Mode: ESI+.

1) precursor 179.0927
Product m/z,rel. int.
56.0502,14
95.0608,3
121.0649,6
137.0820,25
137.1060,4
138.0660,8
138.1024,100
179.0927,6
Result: Likely formula C8H10N4O ([M+H]+, ion C8H11N4O+). Some main peaks are unassigned, so the spectrum may be mixed. Elutes at 20.0 min.

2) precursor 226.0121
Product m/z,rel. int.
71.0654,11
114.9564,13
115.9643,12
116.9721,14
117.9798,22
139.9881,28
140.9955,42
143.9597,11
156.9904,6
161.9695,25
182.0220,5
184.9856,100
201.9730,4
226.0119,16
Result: Reads as inorganic or metal-containing ion. Confidence 0.80. Elutes at 20.0 min.

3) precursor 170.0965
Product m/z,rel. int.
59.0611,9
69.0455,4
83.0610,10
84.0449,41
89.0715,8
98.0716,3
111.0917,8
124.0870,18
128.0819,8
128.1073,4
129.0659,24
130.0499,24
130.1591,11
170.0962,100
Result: Composition C12H12N+; not identified further. May be an in-source fragment. Some main peaks are unassigned, so the spectrum may be mixed. Elutes at 20.1 min.

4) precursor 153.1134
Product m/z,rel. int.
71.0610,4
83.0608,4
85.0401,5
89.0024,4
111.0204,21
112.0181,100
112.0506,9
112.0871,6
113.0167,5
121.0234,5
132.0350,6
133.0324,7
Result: Tentative composition C7H13N4+. The call may need more than this one scan. Some main peaks are unassigned, so the spectrum may be mixed. Elutes at 20.1 min.

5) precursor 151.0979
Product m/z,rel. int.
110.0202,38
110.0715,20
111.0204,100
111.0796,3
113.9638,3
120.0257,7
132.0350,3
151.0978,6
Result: Tentative composition C7H11N4+. Some main peaks are unassigned, so the spectrum may be mixed. Elutes at 20.1 min.

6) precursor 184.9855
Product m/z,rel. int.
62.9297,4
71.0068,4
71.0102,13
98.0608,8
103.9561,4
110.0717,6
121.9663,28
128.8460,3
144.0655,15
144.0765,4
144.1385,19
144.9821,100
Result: Reads as inorganic or metal-containing ion. Confidence 0.80. Elutes at 20.1 min.

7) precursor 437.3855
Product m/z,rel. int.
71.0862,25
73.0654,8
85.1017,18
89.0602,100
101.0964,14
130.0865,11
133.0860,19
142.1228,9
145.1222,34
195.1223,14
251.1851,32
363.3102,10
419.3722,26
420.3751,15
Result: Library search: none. No confident formula. Small ions: 142.1228 C8H16NO+, 133.0860 C6H13O3+, 130.0865 C6H12NO2+, 101.0964 C6H13O+, 89.0602 C4H9O2+, 85.1017 C6H13+, 73.0654 C4H9O+, 71.0862 C5H11+. Possible markers: 133.0860 (polyethylene glycol unit), 89.0602 (polyethylene glycol unit). Elutes at 20.1 min.

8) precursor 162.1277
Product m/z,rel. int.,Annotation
80.9483,14,
81.0452,3,
121.0638,7,
122.0715,11,
122.0965,73,C8H12N+
162.1275,100,C11H16N+ precursor
Result: Tentative composition C11H16N+. Confidence 0.61. Elutes at 20.1 min.

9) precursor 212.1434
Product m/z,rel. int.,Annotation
118.8334,1,
132.8405,1,
170.0963,36,C12H12N+
171.0998,5,
171.1490,6,
172.0867,12,
212.1432,100,C15H18N+ precursor
Result: Likely formula C15H17N ([M+H]+, ion C15H18N+). Confidence 0.85. Elutes at 20.2 min.
Ranked candidates: pronethalol, CC(C)NCC(O)c1ccc2ccccc2c1 as [M+H-H2O]+ (0.14); N-phenyl-4-propan-2-ylaniline, CC(C)c1ccc(Nc2ccccc2)cc1 as [M+H]+ (0.04); something else (0.82)

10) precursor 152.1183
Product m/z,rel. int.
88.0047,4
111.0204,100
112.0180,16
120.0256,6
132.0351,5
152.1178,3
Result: Tentative composition C8H14N3+. The call may need more than this one scan. Some main peaks are unassigned, so the spectrum may be mixed. Elutes at 20.2 min.

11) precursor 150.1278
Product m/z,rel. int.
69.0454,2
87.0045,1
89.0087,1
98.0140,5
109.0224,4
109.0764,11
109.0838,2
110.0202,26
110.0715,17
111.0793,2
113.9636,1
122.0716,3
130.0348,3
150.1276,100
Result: Tentative composition C10H16N+. The call may need more than this one scan. Elutes at 20.2 min.

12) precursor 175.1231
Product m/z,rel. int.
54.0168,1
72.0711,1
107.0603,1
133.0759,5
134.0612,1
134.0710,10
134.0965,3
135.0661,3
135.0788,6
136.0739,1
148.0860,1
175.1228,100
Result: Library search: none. No confident formula. Losses from the precursor: C3H6 to 133.0759, C5H8 to 107.0603. Small ions: 134.0965 C9H12N+, 133.0759 C8H9N2+, 107.0603 C6H7N2+. Elutes at 20.2 min.

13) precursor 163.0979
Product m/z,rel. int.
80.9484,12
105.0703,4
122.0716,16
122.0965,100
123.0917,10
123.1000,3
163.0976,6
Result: Tentative composition C8H11N4+. Some main peaks are unassigned, so the spectrum may be mixed. Elutes at 20.3 min.

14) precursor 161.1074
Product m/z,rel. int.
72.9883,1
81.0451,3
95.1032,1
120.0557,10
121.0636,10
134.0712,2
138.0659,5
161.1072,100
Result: Tentative composition C10H13N2+. Elutes at 20.3 min.

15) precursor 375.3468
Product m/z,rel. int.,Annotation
55.0549,9,C4H7+
57.0707,63,C4H9+
71.0100,9,
71.0863,45,C5H11+
85.1017,31,C6H13+
89.0602,100,
97.0534,5,
101.0967,5,C6H13O+
130.0863,25,
133.0860,22,
142.1225,15,
145.1222,14,C8H17O2+
151.0964,27,C6H15O4+
207.1590,15,C10H23O4+
Result: Tentatively 1-[2-[2-(2-butoxyethoxy)ethoxy]ethoxy]dodecane, CCCCCCCCCCCCOCCOCCOCCOCCCC or a related isomer (C22H46O4, [M+H]+). Likely class: Organooxygen compounds. Confidence 0.60. Elutes at 20.3 min.
Ranked candidates for C22H46O4 [M+H]+: 1-[2-[2-(2-butoxyethoxy)ethoxy]ethoxy]dodecane, CCCCCCCCCCCCOCCOCCOCCOCCCC (0.60); 2-[2-(2-hexadecoxyethoxy)ethoxy]ethanol, CCCCCCCCCCCCCCCCOCCOCCOCCO (0.09); something else (0.31)

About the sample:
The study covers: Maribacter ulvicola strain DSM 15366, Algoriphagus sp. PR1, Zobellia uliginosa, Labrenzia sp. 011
Extract: SPE with methanol steps (20, 50, 100%)
Medium: marine broth
Data set: SPE extracts of four marine bacteria cultured in marine broth
MassIVE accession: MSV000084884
